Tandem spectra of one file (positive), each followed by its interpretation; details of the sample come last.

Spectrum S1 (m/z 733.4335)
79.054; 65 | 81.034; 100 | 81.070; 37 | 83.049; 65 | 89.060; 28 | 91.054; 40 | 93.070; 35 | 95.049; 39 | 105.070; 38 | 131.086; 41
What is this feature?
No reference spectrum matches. No formula scored well. By mass alone: 131.086 C10H11+, 105.070 C8H9+, 93.070 C7H9+, 91.054 C7H7+, 89.060 C4H9O2+, 83.049 C5H7O+, 81.070 C6H9+, 81.034 C5H5O+, 79.054 C6H7+. Commonly read as 91.054 (benzyl or tropylium), 89.060 (polyethylene glycol unit), though other structures fit. Retention 4.2 min.

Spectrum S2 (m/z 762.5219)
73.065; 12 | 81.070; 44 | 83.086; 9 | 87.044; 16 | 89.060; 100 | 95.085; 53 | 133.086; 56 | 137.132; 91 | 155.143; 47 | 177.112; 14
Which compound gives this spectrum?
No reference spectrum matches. No formula scored well. By mass alone: 137.132 C10H17+, 95.085 C7H11+, 89.060 C4H9O2+, 87.044 C4H7O2+, 83.086 C6H11+, 81.070 C6H9+, 73.065 C4H9O+. Commonly read as 89.060 (polyethylene glycol unit), though other structures fit. Retention 4.8 min.

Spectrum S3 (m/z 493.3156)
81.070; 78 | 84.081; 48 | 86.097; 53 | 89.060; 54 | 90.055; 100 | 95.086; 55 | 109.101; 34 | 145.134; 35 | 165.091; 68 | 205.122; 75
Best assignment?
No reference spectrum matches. No formula scored well. By mass alone: 109.101 C8H13+, 95.086 C7H11+, 90.055 C3H8NO2+, 89.060 C4H9O2+, 86.097 C5H12N+, 84.081 C5H10N+, 81.070 C6H9+. Commonly read as 89.060 (polyethylene glycol unit), 86.097 (leucine or isoleucine immonium), 84.081 (lysine or pipecolate immonium), though other structures fit. Retention 4.5 min.

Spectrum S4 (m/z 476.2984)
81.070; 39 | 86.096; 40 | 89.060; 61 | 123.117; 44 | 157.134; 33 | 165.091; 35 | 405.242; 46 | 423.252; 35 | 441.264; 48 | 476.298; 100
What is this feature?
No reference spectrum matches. No formula scored well. Losses from the precursor: H2O + NH3 to 441.264. By mass alone: 157.134 C8H17N2O+, 123.117 C9H15+, 89.060 C4H9O2+, 86.096 C5H12N+, 81.070 C6H9+. Commonly read as 89.060 (polyethylene glycol unit), 86.096 (leucine or isoleucine immonium), though other structures fit. Retention 4.6 min.

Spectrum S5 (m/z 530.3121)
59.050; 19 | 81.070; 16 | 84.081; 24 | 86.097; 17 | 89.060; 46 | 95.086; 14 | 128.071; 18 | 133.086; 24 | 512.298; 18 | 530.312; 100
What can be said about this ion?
Best ion formula, uncertain: C27H48NO7S+. A better scan would help confirm this. Retention 4.6 min.
Annotated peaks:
  59.050 C3H7O+
  81.070 C6H9+
  95.086 C7H11+
  530.312 C27H48NO7S+ (precursor)

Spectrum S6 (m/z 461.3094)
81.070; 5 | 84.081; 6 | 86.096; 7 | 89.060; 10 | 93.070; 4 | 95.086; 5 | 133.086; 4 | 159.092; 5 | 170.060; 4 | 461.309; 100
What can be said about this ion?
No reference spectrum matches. No formula scored well. By mass alone: 159.092 C10H11N2+, 95.086 C7H11+, 93.070 C7H9+, 89.060 C4H9O2+, 86.096 C5H12N+, 84.081 C5H10N+, 81.070 C6H9+. Commonly read as 159.092 (tryptophan immonium), 89.060 (polyethylene glycol unit), 86.096 (leucine or isoleucine immonium), though other structures fit. Retention 4.5 min.

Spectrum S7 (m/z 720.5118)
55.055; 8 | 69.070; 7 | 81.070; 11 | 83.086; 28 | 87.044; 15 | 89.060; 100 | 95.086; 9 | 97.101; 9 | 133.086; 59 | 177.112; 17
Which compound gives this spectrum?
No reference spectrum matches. No formula scored well. By mass alone: 97.101 C7H13+, 95.086 C7H11+, 89.060 C4H9O2+, 87.044 C4H7O2+, 83.086 C6H11+, 81.070 C6H9+, 69.070 C5H9+, 55.055 C4H7+. Commonly read as 89.060 (polyethylene glycol unit), though other structures fit. Retention 4.7 min.

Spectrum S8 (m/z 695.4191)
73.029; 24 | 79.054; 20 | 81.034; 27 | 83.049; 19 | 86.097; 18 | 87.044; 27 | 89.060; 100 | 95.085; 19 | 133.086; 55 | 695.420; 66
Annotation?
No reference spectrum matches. No formula scored well. By mass alone: 95.085 C7H11+, 89.060 C4H9O2+, 87.044 C4H7O2+, 86.097 C5H12N+, 83.049 C5H7O+, 81.034 C5H5O+, 79.054 C6H7+, 73.029 C3H5O2+. Commonly read as 89.060 (polyethylene glycol unit), 86.097 (leucine or isoleucine immonium), though other structures fit. Retention 4.6 min.

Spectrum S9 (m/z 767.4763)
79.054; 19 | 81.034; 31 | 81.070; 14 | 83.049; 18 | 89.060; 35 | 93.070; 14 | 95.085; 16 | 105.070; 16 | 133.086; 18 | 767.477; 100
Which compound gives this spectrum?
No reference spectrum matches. No formula scored well. By mass alone: 105.070 C8H9+, 95.085 C7H11+, 93.070 C7H9+, 89.060 C4H9O2+, 83.049 C5H7O+, 81.070 C6H9+, 81.034 C5H5O+, 79.054 C6H7+. Commonly read as 89.060 (polyethylene glycol unit), though other structures fit. Retention 4.8 min.

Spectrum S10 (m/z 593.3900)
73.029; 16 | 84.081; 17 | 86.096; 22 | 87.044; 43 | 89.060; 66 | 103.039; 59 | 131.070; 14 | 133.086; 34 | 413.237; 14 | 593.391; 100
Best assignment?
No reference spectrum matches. Tentative formulas, best first: C31H53N4O7+, score 0.34. By mass alone: 103.039 C4H7O3+, 89.060 C4H9O2+, 87.044 C4H7O2+, 86.096 C5H12N+, 84.081 C5H10N+, 73.029 C3H5O2+. Commonly read as 89.060 (polyethylene glycol unit), 86.096 (leucine or isoleucine immonium), 84.081 (lysine or pipecolate immonium), though other structures fit. Retention 4.5 min.

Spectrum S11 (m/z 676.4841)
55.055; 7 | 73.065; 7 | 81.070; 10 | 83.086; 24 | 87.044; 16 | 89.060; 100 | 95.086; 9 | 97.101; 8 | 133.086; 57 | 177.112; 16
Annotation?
[M+NH4]+ of C32H66O13; best candidate, uncertain: CCCCCCCCOCCOCCOCCOCCOCCOCCOCCOCCOCCOCCOCCOCCO. Likely class: Organooxygen compounds. Retention 4.7 min.
Annotated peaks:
  55.055 C4H7+
  73.065 C4H9O+
  81.070 C6H9+
  83.086 C6H11+
  87.044 C4H7O2+
  89.060 C4H9O2+
  95.086 C7H11+
  97.101 C7H13+
  177.112 C8H17O4+
Possible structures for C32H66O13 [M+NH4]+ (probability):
  59% CCCCCCCCOCCOCCOCCOCCOCCOCCOCCOCCOCCOCCOCCOCCO
  41% not listed

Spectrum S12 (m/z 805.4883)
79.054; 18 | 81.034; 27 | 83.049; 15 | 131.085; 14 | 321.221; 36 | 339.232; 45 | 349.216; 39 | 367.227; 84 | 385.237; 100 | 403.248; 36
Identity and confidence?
Best ion formula, uncertain: C48H69O10+. This ion alone may not settle the call. Retention 4.5 min.
Annotated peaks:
  79.054 C6H7+
  81.034 C5H5O+
  83.049 C5H7O+
  131.085 C10H11+
  321.221 C23H29O+
  339.232 C23H31O2+
  349.216 C24H29O2+
  367.227 C24H31O3+
  385.237 C24H33O4+
  403.248 C24H35O5+

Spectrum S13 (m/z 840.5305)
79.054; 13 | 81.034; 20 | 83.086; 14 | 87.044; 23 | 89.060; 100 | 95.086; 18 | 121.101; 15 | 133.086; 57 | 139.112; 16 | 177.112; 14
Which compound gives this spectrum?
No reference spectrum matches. No formula scored well. By mass alone: 95.086 C7H11+, 89.060 C4H9O2+, 87.044 C4H7O2+, 83.086 C6H11+, 81.034 C5H5O+, 79.054 C6H7+. Commonly read as 89.060 (polyethylene glycol unit), though other structures fit. Retention 4.8 min.

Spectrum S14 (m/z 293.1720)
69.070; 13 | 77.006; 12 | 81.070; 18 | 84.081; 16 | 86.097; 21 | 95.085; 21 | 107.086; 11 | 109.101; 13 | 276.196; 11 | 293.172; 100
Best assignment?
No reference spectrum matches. No formula scored well. By mass alone: 109.101 C8H13+, 107.086 C8H11+, 95.085 C7H11+, 86.097 C5H12N+, 84.081 C5H10N+, 81.070 C6H9+, 69.070 C5H9+. Commonly read as 86.097 (leucine or isoleucine immonium), 84.081 (lysine or pipecolate immonium), though other structures fit. Retention 4.6 min.

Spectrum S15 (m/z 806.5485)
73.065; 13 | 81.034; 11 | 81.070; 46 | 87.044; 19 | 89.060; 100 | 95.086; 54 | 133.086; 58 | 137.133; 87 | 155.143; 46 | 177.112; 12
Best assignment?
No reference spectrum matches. No formula scored well. By mass alone: 137.133 C10H17+, 95.086 C7H11+, 89.060 C4H9O2+, 87.044 C4H7O2+, 81.070 C6H9+, 81.034 C5H5O+, 73.065 C4H9O+. Commonly read as 89.060 (polyethylene glycol unit), though other structures fit. Retention 4.9 min.

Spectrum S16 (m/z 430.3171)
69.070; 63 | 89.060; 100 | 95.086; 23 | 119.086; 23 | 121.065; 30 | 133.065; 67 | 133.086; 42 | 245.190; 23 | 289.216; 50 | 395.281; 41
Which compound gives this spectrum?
Likely formula C23H43NO6 ([M+H]+, ion C23H44NO6+). Likely class: Fatty Acyls. A better scan would help confirm this. Retention 5.0 min.
Annotated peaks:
  69.070 C5H9+
  95.086 C7H11+
  119.086 C9H11+
  121.065 C8H9O+
  133.065 C9H9O+
  395.281 C23H39O5+

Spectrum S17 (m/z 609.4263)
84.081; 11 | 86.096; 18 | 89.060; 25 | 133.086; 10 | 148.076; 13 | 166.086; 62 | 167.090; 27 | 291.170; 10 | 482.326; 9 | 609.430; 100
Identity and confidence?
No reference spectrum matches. No formula scored well. By mass alone: 89.060 C4H9O2+, 86.096 C5H12N+, 84.081 C5H10N+. Commonly read as 89.060 (polyethylene glycol unit), 86.096 (leucine or isoleucine immonium), 84.081 (lysine or pipecolate immonium), though other structures fit. Retention 4.5 min.

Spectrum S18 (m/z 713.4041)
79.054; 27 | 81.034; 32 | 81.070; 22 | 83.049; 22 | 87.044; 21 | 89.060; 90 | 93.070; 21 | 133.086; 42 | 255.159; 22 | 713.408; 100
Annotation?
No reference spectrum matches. No formula scored well. By mass alone: 93.070 C7H9+, 89.060 C4H9O2+, 87.044 C4H7O2+, 83.049 C5H7O+, 81.070 C6H9+, 81.034 C5H5O+, 79.054 C6H7+. Commonly read as 89.060 (polyethylene glycol unit), though other structures fit. Retention 4.8 min.

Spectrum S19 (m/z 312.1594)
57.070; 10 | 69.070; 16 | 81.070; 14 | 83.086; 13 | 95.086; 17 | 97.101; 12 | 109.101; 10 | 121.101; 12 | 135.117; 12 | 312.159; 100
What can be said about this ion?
Best ion formula, uncertain: C19H22NO3+. Retention 5.0 min.
Annotated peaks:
  57.070 C4H9+
  69.070 C5H9+
  81.070 C6H9+
  83.086 C6H11+
  95.086 C7H11+
  97.101 C7H13+
  109.101 C8H13+
  135.117 C10H15+
  312.159 C19H22NO3+ (precursor)

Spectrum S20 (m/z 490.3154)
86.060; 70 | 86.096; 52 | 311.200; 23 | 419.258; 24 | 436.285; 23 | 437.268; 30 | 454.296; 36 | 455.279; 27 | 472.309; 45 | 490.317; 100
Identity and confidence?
Best ion formula, uncertain: C28H44NO6+. Retention 4.6 min.
Annotated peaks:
  86.060 C4H8NO+
  86.096 C5H12N+
  311.200 C21H27O2+
  419.258 C28H35O3+
  436.285 C28H38NO3+
  437.268 C28H37O4+
  454.296 C28H40NO4+
  455.279 C28H39O5+
  490.317 C28H44NO6+ (precursor)

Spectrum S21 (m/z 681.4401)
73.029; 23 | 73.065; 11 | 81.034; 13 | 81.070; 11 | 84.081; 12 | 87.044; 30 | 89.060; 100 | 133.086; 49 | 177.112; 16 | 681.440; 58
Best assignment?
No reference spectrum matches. No formula scored well. By mass alone: 89.060 C4H9O2+, 87.044 C4H7O2+, 84.081 C5H10N+, 81.070 C6H9+, 81.034 C5H5O+, 73.065 C4H9O+, 73.029 C3H5O2+. Commonly read as 89.060 (polyethylene glycol unit), though other structures fit. Retention 4.7 min.

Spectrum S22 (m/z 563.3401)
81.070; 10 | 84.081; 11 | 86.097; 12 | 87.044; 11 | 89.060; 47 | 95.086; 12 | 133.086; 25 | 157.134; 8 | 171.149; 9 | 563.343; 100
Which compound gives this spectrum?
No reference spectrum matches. Tentative formulas, best first: C24H47N6O9+, score 0.13. By mass alone: 157.134 C8H17N2O+, 95.086 C7H11+, 89.060 C4H9O2+, 87.044 C4H7O2+, 86.097 C5H12N+, 84.081 C5H10N+, 81.070 C6H9+. Commonly read as 89.060 (polyethylene glycol unit), 86.097 (leucine or isoleucine immonium), 84.081 (lysine or pipecolate immonium), though other structures fit. Retention 4.5 min.

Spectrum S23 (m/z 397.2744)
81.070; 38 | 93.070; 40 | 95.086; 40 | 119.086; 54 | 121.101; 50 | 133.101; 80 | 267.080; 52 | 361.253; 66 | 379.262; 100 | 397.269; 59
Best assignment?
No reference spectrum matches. No formula scored well. Losses from the precursor: 2 H2O to 361.253. By mass alone: 119.086 C9H11+, 95.086 C7H11+, 93.070 C7H9+, 81.070 C6H9+. Retention 4.4 min.

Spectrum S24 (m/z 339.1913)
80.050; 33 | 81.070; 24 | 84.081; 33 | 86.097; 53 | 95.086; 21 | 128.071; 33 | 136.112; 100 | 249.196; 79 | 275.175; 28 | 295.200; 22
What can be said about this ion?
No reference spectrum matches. Tentative formulas, best first: C17H27N2O5+, score 0.51. If C17H27N2O5+: peaks explained: 295.200 C16H27N2O3+, 275.175 C16H23N2O2+, 249.196 C15H25N2O+, 136.112 C9H14N+, 128.071 C6H10NO2+, 95.086 C7H11+, 86.097 C5H12N+, 84.081 C5H10N+, 81.070 C6H9+, 80.050 C5H6N+. Losses from the precursor: CH2O2 + H2O to 275.175, C8H13NO5 to 136.112. Retention 4.7 min.

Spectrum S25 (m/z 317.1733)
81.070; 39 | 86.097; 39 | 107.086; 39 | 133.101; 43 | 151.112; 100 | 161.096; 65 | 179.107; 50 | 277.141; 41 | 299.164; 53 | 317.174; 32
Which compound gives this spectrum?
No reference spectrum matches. No formula scored well. Losses from the precursor: H2O to 299.164. By mass alone: 151.112 C10H15O+, 107.086 C8H11+, 86.097 C5H12N+, 81.070 C6H9+. Commonly read as 86.097 (leucine or isoleucine immonium), though other structures fit. Retention 4.7 min.

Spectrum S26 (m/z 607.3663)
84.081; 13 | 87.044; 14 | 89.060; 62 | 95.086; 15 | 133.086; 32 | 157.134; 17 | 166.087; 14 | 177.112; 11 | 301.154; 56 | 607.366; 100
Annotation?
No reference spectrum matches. No formula scored well. By mass alone: 157.134 C8H17N2O+, 95.086 C7H11+, 89.060 C4H9O2+, 87.044 C4H7O2+, 84.081 C5H10N+. Commonly read as 89.060 (polyethylene glycol unit), 84.081 (lysine or pipecolate immonium), though other structures fit. Retention 4.5 min.

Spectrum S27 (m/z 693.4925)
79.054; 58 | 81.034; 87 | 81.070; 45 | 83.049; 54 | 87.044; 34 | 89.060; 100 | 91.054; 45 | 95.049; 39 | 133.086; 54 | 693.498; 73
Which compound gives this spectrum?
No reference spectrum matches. No formula scored well. By mass alone: 91.054 C7H7+, 89.060 C4H9O2+, 87.044 C4H7O2+, 83.049 C5H7O+, 81.070 C6H9+, 81.034 C5H5O+, 79.054 C6H7+. Commonly read as 91.054 (benzyl or tropylium), 89.060 (polyethylene glycol unit), though other structures fit. Retention 4.4 min.

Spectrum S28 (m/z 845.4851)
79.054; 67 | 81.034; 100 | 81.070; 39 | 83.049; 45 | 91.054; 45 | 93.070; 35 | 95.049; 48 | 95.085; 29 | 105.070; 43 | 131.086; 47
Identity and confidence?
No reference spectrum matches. No formula scored well. By mass alone: 131.086 C10H11+, 105.070 C8H9+, 95.085 C7H11+, 95.049 C6H7O+, 93.070 C7H9+, 91.054 C7H7+, 83.049 C5H7O+, 81.070 C6H9+, 81.034 C5H5O+, 79.054 C6H7+. Commonly read as 91.054 (benzyl or tropylium), though other structures fit. Retention 4.8 min.

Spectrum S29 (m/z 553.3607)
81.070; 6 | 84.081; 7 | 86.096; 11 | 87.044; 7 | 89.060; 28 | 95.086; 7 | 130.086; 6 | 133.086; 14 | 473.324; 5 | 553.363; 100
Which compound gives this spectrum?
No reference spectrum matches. Tentative formulas, best first: C26H54N2O8P+, score 0.08. By mass alone: 95.086 C7H11+, 89.060 C4H9O2+, 87.044 C4H7O2+, 86.096 C5H12N+, 84.081 C5H10N+, 81.070 C6H9+. Commonly read as 89.060 (polyethylene glycol unit), 86.096 (leucine or isoleucine immonium), 84.081 (lysine or pipecolate immonium), though other structures fit. Retention 4.4 min.

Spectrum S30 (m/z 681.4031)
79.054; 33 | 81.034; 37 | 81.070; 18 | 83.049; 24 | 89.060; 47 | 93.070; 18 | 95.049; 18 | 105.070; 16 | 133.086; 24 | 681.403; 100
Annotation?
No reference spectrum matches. No formula scored well. By mass alone: 105.070 C8H9+, 93.070 C7H9+, 89.060 C4H9O2+, 83.049 C5H7O+, 81.070 C6H9+, 81.034 C5H5O+, 79.054 C6H7+. Commonly read as 89.060 (polyethylene glycol unit), though other structures fit. Retention 4.3 min.

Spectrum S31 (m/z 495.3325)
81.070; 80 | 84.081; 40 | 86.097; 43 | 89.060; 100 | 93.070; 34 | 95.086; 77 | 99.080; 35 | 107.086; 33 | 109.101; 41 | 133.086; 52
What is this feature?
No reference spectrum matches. No formula scored well. By mass alone: 109.101 C8H13+, 107.086 C8H11+, 99.080 C6H11O+, 95.086 C7H11+, 93.070 C7H9+, 89.060 C4H9O2+, 86.097 C5H12N+, 84.081 C5H10N+, 81.070 C6H9+. Commonly read as 89.060 (polyethylene glycol unit), 86.097 (leucine or isoleucine immonium), 84.081 (lysine or pipecolate immonium), though other structures fit. Retention 4.4 min.

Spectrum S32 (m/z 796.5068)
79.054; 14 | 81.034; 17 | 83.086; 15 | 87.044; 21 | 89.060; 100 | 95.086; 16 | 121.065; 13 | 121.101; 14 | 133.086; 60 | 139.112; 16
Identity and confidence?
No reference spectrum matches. No formula scored well. By mass alone: 95.086 C7H11+, 89.060 C4H9O2+, 87.044 C4H7O2+, 83.086 C6H11+, 81.034 C5H5O+, 79.054 C6H7+. Commonly read as 89.060 (polyethylene glycol unit), though other structures fit. Retention 4.8 min.

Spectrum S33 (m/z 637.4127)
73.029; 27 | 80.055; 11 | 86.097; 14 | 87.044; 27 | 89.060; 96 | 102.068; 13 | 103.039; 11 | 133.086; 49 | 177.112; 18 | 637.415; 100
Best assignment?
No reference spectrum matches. No formula scored well. By mass alone: 103.039 C4H7O3+, 89.060 C4H9O2+, 87.044 C4H7O2+, 86.097 C5H12N+, 73.029 C3H5O2+. Commonly read as 89.060 (polyethylene glycol unit), though other structures fit. Retention 4.7 min.

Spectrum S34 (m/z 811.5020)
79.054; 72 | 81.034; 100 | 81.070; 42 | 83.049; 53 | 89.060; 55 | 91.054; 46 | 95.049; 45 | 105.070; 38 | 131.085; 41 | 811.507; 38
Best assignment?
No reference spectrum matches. No formula scored well. By mass alone: 131.085 C10H11+, 105.070 C8H9+, 91.054 C7H7+, 89.060 C4H9O2+, 83.049 C5H7O+, 81.070 C6H9+, 81.034 C5H5O+, 79.054 C6H7+. Commonly read as 91.054 (benzyl or tropylium), 89.060 (polyethylene glycol unit), though other structures fit. Retention 4.9 min.

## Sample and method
Species: Homo sapiens
MS platform: Q Exactive
Study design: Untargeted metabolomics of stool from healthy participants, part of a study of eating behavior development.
Clinical group: healthy
Material: stool
Method: C18 RP-UHPLC, Q Exactive, positive mode
Extract: ethanol-water (9:1)
Study: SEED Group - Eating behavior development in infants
